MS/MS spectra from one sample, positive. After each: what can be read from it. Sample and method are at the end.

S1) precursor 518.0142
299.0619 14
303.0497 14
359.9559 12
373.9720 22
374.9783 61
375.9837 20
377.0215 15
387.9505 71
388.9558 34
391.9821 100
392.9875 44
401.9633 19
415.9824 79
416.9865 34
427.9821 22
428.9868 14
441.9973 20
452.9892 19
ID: Reads as inorganic or metal-containing ion. Confidence 0.80. Elutes at 26.0 min.

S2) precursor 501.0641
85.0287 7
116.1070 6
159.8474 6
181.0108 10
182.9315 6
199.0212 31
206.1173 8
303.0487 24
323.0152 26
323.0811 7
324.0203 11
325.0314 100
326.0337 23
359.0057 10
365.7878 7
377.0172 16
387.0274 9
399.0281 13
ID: Likely Quercetin-3-O-glucuronide, O=C(O)C1OC(Oc2c(-c3ccc(O)c(O)c3)oc3cc(O)cc(O)c3c2=O)C(O)C(O)C1O or a close isomer (C21H18O13, [M+Na]+). Likely class: Flavonoids. Another ion of the same compound would help confirm this. Confidence 0.80. Elutes at 25.7 min.

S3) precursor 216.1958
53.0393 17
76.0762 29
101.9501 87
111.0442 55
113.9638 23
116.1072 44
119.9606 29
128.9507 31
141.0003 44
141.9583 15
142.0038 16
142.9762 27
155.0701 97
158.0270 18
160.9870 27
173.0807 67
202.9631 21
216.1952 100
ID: Ion formula probably C12H26NO2+. Some main peaks are unassigned, so the spectrum may be mixed. Elutes at 25.7 min.

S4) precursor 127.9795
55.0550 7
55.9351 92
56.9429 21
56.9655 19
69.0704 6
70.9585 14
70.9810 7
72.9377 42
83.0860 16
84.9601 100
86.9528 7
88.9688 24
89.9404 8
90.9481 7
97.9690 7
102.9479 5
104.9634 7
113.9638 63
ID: Reads as inorganic or metal-containing ion. Confidence 0.80. Elutes at 25.8 min.

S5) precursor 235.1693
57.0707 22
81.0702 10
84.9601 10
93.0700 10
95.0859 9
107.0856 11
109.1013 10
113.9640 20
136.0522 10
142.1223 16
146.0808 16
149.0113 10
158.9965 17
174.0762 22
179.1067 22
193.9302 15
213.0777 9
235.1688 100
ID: Main product ions: 179.1067 C11H15O2+, 107.0856 C8H11+, 81.0702 C6H9+, 57.0707 C4H9+. Ion formula C15H23O2+; adduct and structure open. Elutes at 25.8 min.

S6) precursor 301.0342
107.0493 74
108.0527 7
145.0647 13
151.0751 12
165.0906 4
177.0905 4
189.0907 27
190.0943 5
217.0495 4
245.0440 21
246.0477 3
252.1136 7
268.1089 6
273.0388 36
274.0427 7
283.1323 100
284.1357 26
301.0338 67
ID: Likely formula C15H8O7 ([M+H]+, ion C15H9O7+). Elutes at 25.8 min.

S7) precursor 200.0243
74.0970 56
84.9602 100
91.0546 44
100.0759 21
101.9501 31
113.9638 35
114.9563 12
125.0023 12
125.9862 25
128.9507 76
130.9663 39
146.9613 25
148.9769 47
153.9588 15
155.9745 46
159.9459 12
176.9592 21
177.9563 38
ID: Reads as inorganic or metal-containing ion. Confidence 0.80. Elutes at 25.8 min.

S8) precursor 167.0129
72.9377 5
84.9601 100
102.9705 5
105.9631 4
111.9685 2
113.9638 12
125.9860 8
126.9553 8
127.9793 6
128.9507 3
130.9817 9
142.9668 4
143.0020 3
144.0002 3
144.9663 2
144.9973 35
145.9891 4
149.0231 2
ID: Reads as inorganic or metal-containing ion. Confidence 0.80. Elutes at 25.9 min.

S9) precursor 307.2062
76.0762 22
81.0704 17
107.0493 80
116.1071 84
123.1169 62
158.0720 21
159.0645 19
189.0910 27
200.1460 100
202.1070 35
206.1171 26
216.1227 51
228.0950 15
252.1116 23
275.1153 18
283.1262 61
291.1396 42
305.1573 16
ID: Fragments with one fitting formula: 123.1169 C9H15+, 116.1071 C6H14NO+, 107.0493 C7H7O+, 81.0704 C6H9+, 76.0762 C3H10NO+. Elutes at 25.9 min.

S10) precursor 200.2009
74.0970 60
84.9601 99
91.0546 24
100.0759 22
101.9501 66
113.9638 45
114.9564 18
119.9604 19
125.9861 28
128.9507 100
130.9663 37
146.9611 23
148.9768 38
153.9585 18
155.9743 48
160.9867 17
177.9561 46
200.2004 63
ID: Assigned ions: 100.0759 C5H10NO+, 74.0970 C4H12N+. Likely formula C12H25NO ([M+H]+, ion C12H26NO+). Some main peaks are unassigned, so the spectrum may be mixed. Elutes at 25.8 min.

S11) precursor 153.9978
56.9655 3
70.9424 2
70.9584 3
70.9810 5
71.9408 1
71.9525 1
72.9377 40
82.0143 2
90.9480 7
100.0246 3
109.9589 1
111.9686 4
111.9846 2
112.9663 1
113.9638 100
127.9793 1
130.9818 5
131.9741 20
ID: Reads as inorganic or metal-containing ion. Confidence 0.80. Elutes at 25.9 min.

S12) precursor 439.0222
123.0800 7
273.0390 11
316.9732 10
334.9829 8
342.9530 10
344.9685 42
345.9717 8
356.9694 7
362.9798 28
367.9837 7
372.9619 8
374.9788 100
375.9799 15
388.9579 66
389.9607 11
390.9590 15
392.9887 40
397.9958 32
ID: Reads as inorganic or metal-containing ion. Confidence 0.80. Elutes at 25.7 min.

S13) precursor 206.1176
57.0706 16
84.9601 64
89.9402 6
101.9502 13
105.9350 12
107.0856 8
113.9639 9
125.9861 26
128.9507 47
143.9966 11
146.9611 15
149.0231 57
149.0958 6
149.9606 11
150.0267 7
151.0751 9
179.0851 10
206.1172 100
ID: Ion formula probably C12H16NO2+. May be an in-source fragment. Some main peaks are unassigned, so the spectrum may be mixed. Elutes at 25.7 min.

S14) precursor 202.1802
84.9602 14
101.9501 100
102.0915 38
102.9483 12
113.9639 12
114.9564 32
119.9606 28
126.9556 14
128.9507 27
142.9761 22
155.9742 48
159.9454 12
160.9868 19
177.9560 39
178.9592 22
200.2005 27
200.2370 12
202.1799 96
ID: Ion formula probably C11H24NO2+. Some main peaks are unassigned, so the spectrum may be mixed. Elutes at 25.7 min.

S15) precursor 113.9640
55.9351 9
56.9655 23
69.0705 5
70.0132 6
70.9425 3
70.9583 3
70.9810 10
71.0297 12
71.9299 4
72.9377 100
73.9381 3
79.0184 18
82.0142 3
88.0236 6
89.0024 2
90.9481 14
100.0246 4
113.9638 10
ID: Probably not a sample metabolite as such: iron adduct ion, FeC2H4NO+. Confidence 0.97. Elutes at 25.8 min.

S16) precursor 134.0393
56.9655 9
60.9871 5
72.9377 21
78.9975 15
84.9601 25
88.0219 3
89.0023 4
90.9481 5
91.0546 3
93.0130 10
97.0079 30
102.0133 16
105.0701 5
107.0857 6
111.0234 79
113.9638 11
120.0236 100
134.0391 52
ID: Neutral losses: CH4O to 102.0133. Elutes at 25.9 min.

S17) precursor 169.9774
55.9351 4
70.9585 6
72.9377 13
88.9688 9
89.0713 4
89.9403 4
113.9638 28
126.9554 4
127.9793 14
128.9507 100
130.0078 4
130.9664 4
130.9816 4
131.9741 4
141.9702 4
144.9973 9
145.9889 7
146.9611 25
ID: Reads as inorganic or metal-containing ion. Confidence 0.80. Elutes at 25.9 min.

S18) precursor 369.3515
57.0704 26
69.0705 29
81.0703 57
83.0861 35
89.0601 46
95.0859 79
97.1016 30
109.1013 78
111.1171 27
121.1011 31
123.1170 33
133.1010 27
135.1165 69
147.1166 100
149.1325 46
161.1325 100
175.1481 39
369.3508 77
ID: [M+H-2H2O]+ of C27H48O2; a weak lead is 5-beta-cholestan-3-beta,6-beta-diol, CC(C)CCCC(C)C1CCC2C3CC(O)C4CC(O)CCC4(C)C3CCC12C or something close to it. Likely class: Steroids and steroid derivatives. Confidence 0.66. Elutes at 26.0 min.
Possible structures (probability): 30% Cholesterol, CC(C)CCCC(C)C1CCC2C3CC=C4CC(O)CCC4(C)C3CCC12C as [M+H-H2O]+; 5% 5-beta-cholestan-3-beta,6-beta-diol, CC(C)CCCC(C)C1CCC2C3CC(O)C4CC(O)CCC4(C)C3CCC12C as [M+H-2H2O]+; 65% other

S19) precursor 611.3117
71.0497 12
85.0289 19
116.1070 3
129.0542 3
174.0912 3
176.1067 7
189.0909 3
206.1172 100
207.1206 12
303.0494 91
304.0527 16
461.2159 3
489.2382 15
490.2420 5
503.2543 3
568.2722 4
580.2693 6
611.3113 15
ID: Likely formula C37H42N2O6 ([M+H]+, ion C37H43N2O6+). Likely class: Isoquinolines and derivatives. Confidence 0.99. Elutes at 25.7 min.
Possible structures for C37H42N2O6 [M+H]+ (probability): 16% Liensinine, COc1cc2c(cc1OC)C(Cc1ccc(O)c(Oc3cc4c(cc3OC)CCN(C)C4Cc3ccc(O)cc3)c1)N(C)CC2; 4% COc1cc2c(cc1OC)C(Cc1ccc(Oc3c(OC)cc4c(c3O)C(Cc3ccc(O)cc3)N(C)CC4)cc1)N(C)CC2 (in silico); 80% other

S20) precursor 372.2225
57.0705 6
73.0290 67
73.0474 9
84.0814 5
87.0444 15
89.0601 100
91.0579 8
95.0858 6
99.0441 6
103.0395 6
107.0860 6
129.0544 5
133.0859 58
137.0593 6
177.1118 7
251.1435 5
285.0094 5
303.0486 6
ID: Likely formula C15H30O9 ([M+NH4]+, ion C15H34NO9+). Confidence 0.78. Elutes at 25.8 min.
Possible structures for C15H30O9 [M+NH4]+ (probability): 25% O=C(O)CCOCCOCCOCCOCCOCCOCCO; 10% O=COCCOCCOCCOCCOCCOCCOCCO (in silico); 65% other

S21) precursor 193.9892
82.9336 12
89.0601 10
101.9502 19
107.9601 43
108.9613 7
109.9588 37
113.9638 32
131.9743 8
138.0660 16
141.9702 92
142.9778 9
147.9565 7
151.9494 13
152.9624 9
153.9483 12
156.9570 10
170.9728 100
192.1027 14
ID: Reads as inorganic or metal-containing ion. Confidence 0.80. Elutes at 25.8 min.

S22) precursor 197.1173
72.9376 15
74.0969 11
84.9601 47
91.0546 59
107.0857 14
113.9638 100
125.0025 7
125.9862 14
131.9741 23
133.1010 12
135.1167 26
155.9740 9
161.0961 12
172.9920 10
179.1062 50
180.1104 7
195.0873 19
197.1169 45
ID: Main product ions: 179.1062 C11H15O2+, 161.0961 C11H13O+, 135.1167 C10H15+, 133.1010 C10H13+, 107.0857 C8H11+, 91.0546 C7H7+. Ion formula C11H17O3+; adduct and structure open. Some main peaks are unassigned, so the spectrum may be mixed. Elutes at 25.8 min.

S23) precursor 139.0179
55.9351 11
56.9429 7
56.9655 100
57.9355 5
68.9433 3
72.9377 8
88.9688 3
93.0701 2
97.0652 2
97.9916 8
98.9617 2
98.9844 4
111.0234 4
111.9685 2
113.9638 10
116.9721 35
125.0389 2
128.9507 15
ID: Reads as inorganic or metal-containing ion. Confidence 0.80. Elutes at 25.9 min.

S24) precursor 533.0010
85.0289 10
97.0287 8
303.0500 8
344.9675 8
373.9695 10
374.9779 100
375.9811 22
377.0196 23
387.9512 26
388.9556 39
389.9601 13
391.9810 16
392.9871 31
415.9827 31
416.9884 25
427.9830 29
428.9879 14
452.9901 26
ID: Reads as inorganic or metal-containing ion. Confidence 0.80. Elutes at 25.9 min.

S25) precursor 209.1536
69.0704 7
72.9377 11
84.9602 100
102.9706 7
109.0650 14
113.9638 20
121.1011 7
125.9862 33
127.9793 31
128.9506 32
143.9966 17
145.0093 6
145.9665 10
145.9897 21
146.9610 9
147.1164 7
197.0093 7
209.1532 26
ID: Ion formula probably C13H21O2+. Some main peaks are unassigned, so the spectrum may be mixed. Elutes at 25.7 min.

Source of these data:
Source: Nelumbo nucifera
Instrument: Q Exactive
Study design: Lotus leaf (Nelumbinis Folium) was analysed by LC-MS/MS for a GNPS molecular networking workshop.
This injection: method: Q Exactive; material: leaf
Title: Workshop molecular network
Accession: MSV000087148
